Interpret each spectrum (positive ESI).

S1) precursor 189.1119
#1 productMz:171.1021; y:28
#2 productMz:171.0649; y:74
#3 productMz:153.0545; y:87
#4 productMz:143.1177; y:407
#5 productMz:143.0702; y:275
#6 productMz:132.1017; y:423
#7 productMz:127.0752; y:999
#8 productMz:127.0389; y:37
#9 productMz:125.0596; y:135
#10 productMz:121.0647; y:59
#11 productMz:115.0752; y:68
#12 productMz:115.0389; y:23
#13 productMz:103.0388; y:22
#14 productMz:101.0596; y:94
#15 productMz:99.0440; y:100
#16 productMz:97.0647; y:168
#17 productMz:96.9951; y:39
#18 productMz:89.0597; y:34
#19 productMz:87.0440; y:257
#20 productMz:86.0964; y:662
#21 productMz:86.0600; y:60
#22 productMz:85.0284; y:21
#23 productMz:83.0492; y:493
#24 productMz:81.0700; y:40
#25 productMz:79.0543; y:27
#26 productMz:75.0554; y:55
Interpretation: Precursor loses C2H6O to 143.0702. Fragments with one fitting formula: 143.1177 C7H15N2O+, 143.0702 C7H11O3+, 132.1017 C6H14NO2+, 127.0752 C7H11O2+, 115.0752 C6H11O2+, 101.0596 C5H9O2+, 99.0440 C5H7O2+, 97.0647 C6H9O+, 87.0440 C4H7O2+, 86.0964 C5H12N+, 83.0492 C5H7O+. RT = 0.6 min

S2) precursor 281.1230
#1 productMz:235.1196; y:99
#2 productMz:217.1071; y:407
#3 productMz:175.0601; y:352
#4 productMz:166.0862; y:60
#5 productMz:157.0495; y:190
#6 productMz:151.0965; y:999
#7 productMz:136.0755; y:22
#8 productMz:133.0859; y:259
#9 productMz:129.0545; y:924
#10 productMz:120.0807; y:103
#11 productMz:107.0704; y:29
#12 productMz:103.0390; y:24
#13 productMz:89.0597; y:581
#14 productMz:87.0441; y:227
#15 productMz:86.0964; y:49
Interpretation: Precursor loses CH2O2 + H2O to 217.1071. Tentative formulas, best first: C11H21O8+ (score 0.86, explains 73%). Top candidate: [M+H]+ of C11H20O8. If C11H21O8+: main product ions: 217.1071 C10H17O5+, 175.0601 C7H11O5+, 151.0965 C6H15O4+, 133.0859 C6H13O3+, 129.0545 C6H9O3+, 89.0597 C4H9O2+, 87.0441 C4H7O2+. RT = 1.1 min

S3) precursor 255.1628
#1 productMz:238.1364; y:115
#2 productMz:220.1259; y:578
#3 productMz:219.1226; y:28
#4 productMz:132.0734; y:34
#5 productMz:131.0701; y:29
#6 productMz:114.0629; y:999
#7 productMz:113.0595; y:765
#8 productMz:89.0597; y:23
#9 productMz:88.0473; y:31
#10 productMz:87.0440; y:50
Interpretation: Precursor loses NH3 to 238.1364, H2O + NH3 to 220.1259. RT = 1.7 min

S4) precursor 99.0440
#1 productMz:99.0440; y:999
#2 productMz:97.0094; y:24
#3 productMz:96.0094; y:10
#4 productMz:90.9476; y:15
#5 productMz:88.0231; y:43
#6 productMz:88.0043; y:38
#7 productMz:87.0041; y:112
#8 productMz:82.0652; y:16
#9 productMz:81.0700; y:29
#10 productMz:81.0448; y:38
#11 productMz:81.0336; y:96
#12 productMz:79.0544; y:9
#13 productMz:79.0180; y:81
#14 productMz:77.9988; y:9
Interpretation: C5H7O2+; most likely C5H6O2 as [M+H]+. No structure assigned. RT = 0.5 min

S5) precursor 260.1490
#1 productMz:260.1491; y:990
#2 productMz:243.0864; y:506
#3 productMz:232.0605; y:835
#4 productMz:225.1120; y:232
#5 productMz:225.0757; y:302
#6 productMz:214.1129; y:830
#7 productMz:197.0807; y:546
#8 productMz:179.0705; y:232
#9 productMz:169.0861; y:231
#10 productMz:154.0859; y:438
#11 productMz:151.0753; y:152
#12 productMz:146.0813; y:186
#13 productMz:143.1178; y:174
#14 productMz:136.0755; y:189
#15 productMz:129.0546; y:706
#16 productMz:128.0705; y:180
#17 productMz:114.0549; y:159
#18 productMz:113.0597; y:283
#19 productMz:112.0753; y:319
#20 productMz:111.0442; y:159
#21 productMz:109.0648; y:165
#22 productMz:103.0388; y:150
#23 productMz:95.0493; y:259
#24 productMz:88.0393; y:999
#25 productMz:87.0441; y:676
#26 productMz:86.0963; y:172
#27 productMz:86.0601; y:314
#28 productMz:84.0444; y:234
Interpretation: C12H22NO5+; most likely C12H21NO5 as [M+H]+. No structure assigned. Confidence 0.71. RT = 1.3 min.
Annotated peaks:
  260.1491: C12H22NO5+ (precursor)
  225.1120: C12H17O4+ (loss of H2O + NH3)
  197.0807: C10H13O4+ (loss of C2H9NO)
  179.0705: C10H11O3+ (loss of C2H11NO2)
  169.0861: C9H13O3+ (loss of C3H9NO2)
  154.0859: C8H12NO2+
  151.0753: C9H11O2+
  146.0813: C6H12NO3+
  136.0755: C8H10NO+
  129.0546: C6H9O3+
  128.0705: C6H10NO2+
  114.0549: C5H8NO2+
  113.0597: C6H9O2+
  112.0753: C6H10NO+
  111.0442: C6H7O2+
  109.0648: C7H9O+
  103.0388: C4H7O3+
  95.0493: C6H7O+
  88.0393: C3H6NO2+
  87.0441: C4H7O2+
  86.0963: C5H12N+
  86.0601: C4H8NO+
  84.0444: C4H6NO+
Chance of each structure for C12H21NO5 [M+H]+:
  Celgosivir, CCCC(=O)OC1CN2CCC(O)C2C(O)C1O (30%)
  Asp-C8:0, CCCCCCCC(=O)NC(CC(=O)O)C(=O)O (5%)
  not listed (65%)

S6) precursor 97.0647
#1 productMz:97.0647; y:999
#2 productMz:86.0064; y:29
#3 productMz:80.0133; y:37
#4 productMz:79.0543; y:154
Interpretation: C6H9O+; most likely C6H8O as [M+H]+. No structure assigned. Confidence 0.87. RT = 0.6 min.
Annotated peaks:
  97.0647: C6H9O+ (precursor)
  79.0543: C6H7+ (loss of H2O)
Chance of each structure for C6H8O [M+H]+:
  2-cyclohexen-1-one, O=C1C=CCCC1 (30%)
  3-methyl-2-cyclopenten-1-one, CC1=CC(=O)CC1 (18%)
  1-(cyclobuten-1-yl)ethanone, CC(=O)C1=CCC1 (3%)
  not listed (49%)

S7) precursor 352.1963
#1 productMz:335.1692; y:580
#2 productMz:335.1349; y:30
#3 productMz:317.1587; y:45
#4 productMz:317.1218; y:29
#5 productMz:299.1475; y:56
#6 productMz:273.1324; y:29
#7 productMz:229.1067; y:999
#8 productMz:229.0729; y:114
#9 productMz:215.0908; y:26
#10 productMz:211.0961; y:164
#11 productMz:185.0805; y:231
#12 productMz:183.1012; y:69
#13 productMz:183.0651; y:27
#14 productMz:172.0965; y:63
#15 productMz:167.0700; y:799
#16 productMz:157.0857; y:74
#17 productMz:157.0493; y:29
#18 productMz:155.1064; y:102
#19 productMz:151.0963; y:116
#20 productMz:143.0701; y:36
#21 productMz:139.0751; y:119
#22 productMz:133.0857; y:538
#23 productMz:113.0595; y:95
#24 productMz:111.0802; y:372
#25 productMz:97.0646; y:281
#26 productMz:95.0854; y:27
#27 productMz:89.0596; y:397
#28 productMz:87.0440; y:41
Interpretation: Precursor loses NH3 to 335.1692. Tentative formulas, best first: C15H30NO8+ (score 0.86, explains 81%). Top candidate: [M+NH4]+ of C15H26O8. If C15H30NO8+: fragment formulas: 335.1692 C15H27O8+, 317.1587 C15H25O7+, 299.1475 C15H23O6+, 185.0805 C9H13O4+, 183.1012 C10H15O3+, 172.0965 C8H14NO3+, 167.0700 C9H11O3+, 157.0857 C8H13O3+, 155.1064 C9H15O2+, 151.0963 C6H15O4+, 139.0751 C8H11O2+, 133.0857 C6H13O3+, 113.0595 C6H9O2+, 111.0802 C7H11O+, 97.0646 C6H9O+, 89.0596 C4H9O2+, 87.0440 C4H7O2+. RT = 1.9 min

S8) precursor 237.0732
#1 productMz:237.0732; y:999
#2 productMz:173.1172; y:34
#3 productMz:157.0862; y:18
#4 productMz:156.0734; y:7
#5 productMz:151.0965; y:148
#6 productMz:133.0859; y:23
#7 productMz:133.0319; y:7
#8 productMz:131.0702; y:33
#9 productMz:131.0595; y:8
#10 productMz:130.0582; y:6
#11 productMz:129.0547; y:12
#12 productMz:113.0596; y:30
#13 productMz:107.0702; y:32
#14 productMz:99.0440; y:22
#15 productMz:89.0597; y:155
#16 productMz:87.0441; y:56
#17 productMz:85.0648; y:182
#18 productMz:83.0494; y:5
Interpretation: Tentative composition C10H14NaO5+. This ion alone may not settle the call. Confidence 0.64. RT = 1.3 min.
Annotated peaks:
  237.0732: C10H14NaO5+ (precursor)
  157.0862: C8H13O3+ (loss of C2HNaO2)
  133.0859: C6H13O3+
  131.0702: C6H11O3+
  129.0547: C6H9O3+
  113.0596: C6H9O2+
  107.0702: C4H11O3+
  99.0440: C5H7O2+
  89.0597: C4H9O2+
  87.0441: C4H7O2+
  85.0648: C5H9O+

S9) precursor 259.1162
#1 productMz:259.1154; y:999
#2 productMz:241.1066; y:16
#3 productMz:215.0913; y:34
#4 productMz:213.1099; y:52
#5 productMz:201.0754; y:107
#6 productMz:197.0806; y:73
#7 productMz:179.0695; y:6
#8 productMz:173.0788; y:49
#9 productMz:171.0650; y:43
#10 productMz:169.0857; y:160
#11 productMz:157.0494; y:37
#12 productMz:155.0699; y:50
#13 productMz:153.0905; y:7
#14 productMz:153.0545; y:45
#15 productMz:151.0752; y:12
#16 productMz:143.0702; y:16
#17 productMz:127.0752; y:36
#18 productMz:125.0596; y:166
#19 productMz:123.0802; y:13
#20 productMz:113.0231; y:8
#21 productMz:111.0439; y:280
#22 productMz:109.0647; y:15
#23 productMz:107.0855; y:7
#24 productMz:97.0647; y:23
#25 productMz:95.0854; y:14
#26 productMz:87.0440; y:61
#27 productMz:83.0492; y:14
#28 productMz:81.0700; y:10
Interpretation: Precursor loses CH2O2 to 213.1099, C5H8O4 to 127.0752. Tentative formulas, best first: C12H19O6+ (score 0.89, explains 90%). Top candidate: [M+H]+ of C12H18O6. If C12H19O6+: peaks explained: 241.1066 C12H17O5+, 215.0913 C10H15O5+, 201.0754 C9H13O5+, 197.0806 C10H13O4+, 171.0650 C8H11O4+, 169.0857 C9H13O3+, 157.0494 C7H9O4+, 155.0699 C8H11O3+, 153.0545 C8H9O3+, 151.0752 C9H11O2+, 143.0702 C7H11O3+, 127.0752 C7H11O2+, 125.0596 C7H9O2+, 123.0802 C8H11O+, 111.0439 C6H7O2+, 109.0647 C7H9O+, 97.0647 C6H9O+, 95.0854 C7H11+, 87.0440 C4H7O2+, 83.0492 C5H7O+. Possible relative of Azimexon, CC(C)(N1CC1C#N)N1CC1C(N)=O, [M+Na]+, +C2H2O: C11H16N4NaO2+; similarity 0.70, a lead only. RT = 1.5 min

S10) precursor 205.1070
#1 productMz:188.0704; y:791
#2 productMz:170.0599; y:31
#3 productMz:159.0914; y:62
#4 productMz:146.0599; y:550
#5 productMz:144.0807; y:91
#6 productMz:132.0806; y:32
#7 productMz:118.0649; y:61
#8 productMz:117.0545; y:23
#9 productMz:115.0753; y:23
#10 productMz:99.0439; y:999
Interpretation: Tentatively 2-[2-(2-hydroxyethoxy)ethoxy]ethyl prop-2-enoate, C=CC(=O)OCCOCCOCCO (C9H16O5, [M+H]+). Some main peaks are unassigned, so the spectrum may be mixed. RT = 0.9 min

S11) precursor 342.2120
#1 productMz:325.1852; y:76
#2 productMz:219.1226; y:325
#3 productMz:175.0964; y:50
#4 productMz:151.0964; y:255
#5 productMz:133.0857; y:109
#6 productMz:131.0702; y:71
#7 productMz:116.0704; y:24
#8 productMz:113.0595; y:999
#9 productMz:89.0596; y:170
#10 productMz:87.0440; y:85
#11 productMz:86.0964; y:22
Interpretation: Tentative composition C14H32NO8+. This spectrum alone may not be enough to confirm it. Confidence 0.54. RT = 2.0 min.
Annotated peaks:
  325.1852: C14H29O8+ (loss of NH3)
  175.0964: C8H15O4+
  151.0964: C6H15O4+
  133.0857: C6H13O3+
  131.0702: C6H11O3+
  113.0595: C6H9O2+
  89.0596: C4H9O2+
  87.0440: C4H7O2+

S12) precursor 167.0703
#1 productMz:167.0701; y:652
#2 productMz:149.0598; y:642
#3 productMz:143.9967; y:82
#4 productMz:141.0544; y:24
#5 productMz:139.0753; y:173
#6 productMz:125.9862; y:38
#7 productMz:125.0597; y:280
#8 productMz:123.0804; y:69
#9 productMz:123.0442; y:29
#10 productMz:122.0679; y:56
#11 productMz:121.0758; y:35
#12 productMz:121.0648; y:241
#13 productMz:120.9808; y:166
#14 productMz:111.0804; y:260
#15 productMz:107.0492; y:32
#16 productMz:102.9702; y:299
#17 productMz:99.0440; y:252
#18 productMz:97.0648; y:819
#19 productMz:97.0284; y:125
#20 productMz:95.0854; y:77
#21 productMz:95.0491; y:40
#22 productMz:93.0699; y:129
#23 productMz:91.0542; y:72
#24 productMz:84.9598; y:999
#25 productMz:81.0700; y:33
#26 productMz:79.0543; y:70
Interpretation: C9H11O3+; most likely C9H10O3 as [M+H]+. No structure assigned. Confidence 0.81. RT = 1.2 min.
Annotated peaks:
  167.0701: C9H11O3+ (precursor)
  149.0598: C9H9O2+ (loss of H2O)
  139.0753: C8H11O2+ (loss of CO)
  125.0597: C7H9O2+ (loss of C2H2O)
  123.0804: C8H11O+ (loss of CO2)
  121.0648: C8H9O+ (loss of CH2O2)
  111.0804: C7H11O+ (loss of C2O2)
  99.0440: C5H7O2+ (loss of C4H4O)
  97.0648: C6H9O+ (loss of C3H2O2)
  97.0284: C5H5O2+ (loss of C4H6O)
  95.0854: C7H11+ (loss of C2O3)
  95.0491: C6H7O+ (loss of C3H4O2)
  93.0699: C7H9+ (loss of C2H2O3)
  91.0542: C7H7+ (loss of C2H4O3)
  79.0543: C6H7+ (loss of C3H4O3)
Chance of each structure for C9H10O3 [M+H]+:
  3-phenyllactic acid, O=C(O)C(O)Cc1ccccc1 (6%)
  3-[5-(hydroxymethyl)furan-2-yl]-2-methylprop-2-enal, CC(C=O)=Cc1ccc(CO)o1 (4%)
  not listed (90%)

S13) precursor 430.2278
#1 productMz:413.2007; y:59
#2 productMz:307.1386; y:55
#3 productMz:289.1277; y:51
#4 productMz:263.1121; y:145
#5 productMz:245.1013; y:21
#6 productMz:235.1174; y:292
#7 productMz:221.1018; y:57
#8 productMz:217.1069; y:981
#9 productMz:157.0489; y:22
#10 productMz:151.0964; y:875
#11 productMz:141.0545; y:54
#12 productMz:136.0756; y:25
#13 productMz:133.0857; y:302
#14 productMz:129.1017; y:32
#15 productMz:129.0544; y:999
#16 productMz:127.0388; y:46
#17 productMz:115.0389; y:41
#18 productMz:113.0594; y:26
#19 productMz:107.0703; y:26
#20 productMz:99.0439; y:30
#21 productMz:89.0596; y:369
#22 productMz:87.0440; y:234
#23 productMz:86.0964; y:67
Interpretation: Tentative formulas, best first: C17H36NO11+ (score 0.84, explains 87%). If C17H36NO11+: peaks explained: 413.2007 C17H33O11+, 235.1174 C10H19O6+, 221.1018 C9H17O6+, 217.1069 C10H17O5+, 151.0964 C6H15O4+, 141.0545 C7H9O3+, 133.0857 C6H13O3+, 129.0544 C6H9O3+, 127.0388 C6H7O3+, 115.0389 C5H7O3+, 89.0596 C4H9O2+, 87.0440 C4H7O2+. RT = 1.9 min

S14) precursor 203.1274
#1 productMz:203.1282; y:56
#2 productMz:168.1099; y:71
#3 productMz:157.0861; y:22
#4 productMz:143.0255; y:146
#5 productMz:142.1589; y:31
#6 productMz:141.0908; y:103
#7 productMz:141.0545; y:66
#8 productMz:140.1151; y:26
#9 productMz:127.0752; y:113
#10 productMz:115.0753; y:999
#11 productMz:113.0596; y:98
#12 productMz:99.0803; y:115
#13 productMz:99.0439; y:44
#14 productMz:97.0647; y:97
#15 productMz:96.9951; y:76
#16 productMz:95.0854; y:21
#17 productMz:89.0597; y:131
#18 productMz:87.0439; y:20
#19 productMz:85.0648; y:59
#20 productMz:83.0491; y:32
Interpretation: C10H19O4+; most likely C10H18O4 as [M+H]+. No structure assigned. Confidence 0.71. RT = 2.0 min.
Annotated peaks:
  203.1282: C10H19O4+ (precursor)
  141.0908: C8H13O2+ (loss of C2H6O2)
  141.0545: C7H9O3+ (loss of C3H10O)
  127.0752: C7H11O2+ (loss of C3H8O2)
  115.0753: C6H11O2+ (loss of C4H8O2)
  113.0596: C6H9O2+ (loss of C4H10O2)
  99.0803: C6H11O+
  99.0439: C5H7O2+
  97.0647: C6H9O+
  89.0597: C4H9O2+
  85.0648: C5H9O+
Chance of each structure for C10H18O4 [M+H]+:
  1,2-bis(2-ethenoxyethoxy)ethane, C=COCCOCCOCCOC=C (19%)
  not listed (81%)

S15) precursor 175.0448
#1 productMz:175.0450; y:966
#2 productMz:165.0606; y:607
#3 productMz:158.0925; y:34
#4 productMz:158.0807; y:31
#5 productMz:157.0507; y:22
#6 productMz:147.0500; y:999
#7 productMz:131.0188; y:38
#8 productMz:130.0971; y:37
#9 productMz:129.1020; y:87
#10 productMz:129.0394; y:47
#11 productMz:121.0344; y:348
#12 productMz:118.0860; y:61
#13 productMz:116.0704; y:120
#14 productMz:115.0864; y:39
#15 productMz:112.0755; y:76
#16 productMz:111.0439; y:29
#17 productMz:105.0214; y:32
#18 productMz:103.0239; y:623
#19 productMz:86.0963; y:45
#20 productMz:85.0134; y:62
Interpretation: Precursor loses CO to 147.0500. RT = 0.4 min

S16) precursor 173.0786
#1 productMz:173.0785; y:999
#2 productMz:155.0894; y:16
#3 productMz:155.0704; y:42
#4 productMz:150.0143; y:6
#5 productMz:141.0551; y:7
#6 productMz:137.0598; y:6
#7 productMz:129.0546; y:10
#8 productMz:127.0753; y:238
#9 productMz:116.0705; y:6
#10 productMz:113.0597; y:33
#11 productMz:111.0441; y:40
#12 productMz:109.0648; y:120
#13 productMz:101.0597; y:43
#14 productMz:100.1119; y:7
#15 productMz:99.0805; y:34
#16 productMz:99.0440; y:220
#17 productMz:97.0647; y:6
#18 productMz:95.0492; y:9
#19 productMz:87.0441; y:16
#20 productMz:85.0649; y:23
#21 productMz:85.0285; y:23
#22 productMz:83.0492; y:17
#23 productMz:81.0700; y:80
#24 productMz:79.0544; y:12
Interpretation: Fragments with one fitting formula: 101.0597 C5H9O2+, 99.0440 C5H7O2+. RT = 1.0 min

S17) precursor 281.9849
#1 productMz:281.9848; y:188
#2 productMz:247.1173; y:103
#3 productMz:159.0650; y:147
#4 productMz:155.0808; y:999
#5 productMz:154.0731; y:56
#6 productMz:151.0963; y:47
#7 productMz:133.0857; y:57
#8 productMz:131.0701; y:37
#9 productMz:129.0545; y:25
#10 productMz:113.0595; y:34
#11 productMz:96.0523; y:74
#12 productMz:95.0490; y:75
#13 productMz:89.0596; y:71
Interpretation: No annotation. RT = 1.9 min

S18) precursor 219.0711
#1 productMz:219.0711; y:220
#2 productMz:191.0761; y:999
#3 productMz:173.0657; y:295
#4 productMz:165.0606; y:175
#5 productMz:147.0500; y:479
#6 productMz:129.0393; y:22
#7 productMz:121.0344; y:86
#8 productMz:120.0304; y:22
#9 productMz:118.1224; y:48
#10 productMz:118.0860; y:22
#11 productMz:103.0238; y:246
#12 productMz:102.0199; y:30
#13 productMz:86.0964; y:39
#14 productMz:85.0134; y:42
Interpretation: Precursor loses CO to 191.0761, CH2O2 to 173.0657. RT = 0.4 min

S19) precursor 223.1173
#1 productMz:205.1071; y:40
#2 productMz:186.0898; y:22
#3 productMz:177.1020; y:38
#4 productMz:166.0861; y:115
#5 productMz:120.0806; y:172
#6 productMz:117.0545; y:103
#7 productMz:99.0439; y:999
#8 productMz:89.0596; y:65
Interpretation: Tentative formulas, best first: C9H19O6+ (score 0.89, explains 64%). Top candidate: [M+H]+ of C9H18O6. If C9H19O6+: main product ions: 205.1071 C9H17O5+, 117.0545 C5H9O3+, 99.0439 C5H7O2+, 89.0596 C4H9O2+. RT = 0.9 min

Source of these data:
Species: Homo sapiens
Mass spectrometer: Q Exactive
This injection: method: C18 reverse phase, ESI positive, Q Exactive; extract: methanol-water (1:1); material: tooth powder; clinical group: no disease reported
Title: phase2 1000 teeth
Accession: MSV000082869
